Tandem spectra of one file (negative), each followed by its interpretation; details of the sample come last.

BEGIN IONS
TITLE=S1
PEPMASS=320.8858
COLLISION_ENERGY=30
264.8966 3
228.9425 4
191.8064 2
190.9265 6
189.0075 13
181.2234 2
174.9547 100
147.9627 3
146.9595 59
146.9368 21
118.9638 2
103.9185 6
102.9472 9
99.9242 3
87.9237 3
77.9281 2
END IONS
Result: Reads as inorganic or metal-containing ion. RT = 1131 s

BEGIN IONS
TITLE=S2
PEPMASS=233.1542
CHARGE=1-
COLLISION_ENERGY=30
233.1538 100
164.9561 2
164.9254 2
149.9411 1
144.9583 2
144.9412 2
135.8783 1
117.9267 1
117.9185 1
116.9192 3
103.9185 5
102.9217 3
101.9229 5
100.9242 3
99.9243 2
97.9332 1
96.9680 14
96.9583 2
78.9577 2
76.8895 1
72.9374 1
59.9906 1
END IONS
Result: Reads as inorganic or metal-containing ion. RT = 1143 s

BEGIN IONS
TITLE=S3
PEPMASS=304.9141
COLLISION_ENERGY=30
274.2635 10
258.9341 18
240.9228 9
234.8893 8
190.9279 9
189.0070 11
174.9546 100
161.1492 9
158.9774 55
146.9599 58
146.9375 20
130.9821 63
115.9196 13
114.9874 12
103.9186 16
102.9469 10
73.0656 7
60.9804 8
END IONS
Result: Reads as inorganic or metal-containing ion. RT = 1143 s

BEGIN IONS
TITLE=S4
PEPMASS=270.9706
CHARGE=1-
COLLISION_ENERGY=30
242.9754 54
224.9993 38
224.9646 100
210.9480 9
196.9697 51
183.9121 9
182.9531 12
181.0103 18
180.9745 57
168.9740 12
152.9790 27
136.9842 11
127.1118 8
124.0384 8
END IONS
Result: Reads as inorganic or metal-containing ion. RT = 1144 s

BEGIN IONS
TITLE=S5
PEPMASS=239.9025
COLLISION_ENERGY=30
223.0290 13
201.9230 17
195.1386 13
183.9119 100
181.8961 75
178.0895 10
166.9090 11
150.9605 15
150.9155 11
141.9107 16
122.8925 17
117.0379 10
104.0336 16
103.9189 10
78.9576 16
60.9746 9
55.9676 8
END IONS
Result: Reads as inorganic or metal-containing ion. RT = 1145 s

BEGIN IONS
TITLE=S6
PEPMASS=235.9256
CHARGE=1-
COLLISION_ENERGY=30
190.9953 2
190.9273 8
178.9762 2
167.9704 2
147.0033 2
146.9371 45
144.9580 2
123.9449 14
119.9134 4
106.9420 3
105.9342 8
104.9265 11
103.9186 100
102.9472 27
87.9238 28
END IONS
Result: Reads as inorganic or metal-containing ion. RT = 1154 s

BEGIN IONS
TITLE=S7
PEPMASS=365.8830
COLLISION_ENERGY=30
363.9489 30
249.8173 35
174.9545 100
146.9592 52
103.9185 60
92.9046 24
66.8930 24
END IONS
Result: Reads as inorganic or metal-containing ion. RT = 1154 s

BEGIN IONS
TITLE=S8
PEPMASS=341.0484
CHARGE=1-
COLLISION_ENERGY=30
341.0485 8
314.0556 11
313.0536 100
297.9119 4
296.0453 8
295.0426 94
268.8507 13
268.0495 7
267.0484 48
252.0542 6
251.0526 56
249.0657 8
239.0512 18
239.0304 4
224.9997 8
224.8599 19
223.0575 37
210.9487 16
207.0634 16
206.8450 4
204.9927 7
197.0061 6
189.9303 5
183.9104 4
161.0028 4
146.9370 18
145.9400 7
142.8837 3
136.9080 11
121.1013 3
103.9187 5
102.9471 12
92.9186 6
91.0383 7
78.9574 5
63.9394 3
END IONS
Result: Precursor loses CO to 313.0536, CH2O2 to 295.0426, C2H2O3 to 267.0484. Formula candidates: C9H13N2O12-, score 0.34. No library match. RT = 1156 s

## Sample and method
Source given for the study: Reticulitermes speratus
Instrument: Q Exactive
Run details: isolate: SMC_MT548; tissue: Soldier midgut content; organism: Reticulitermes speratus
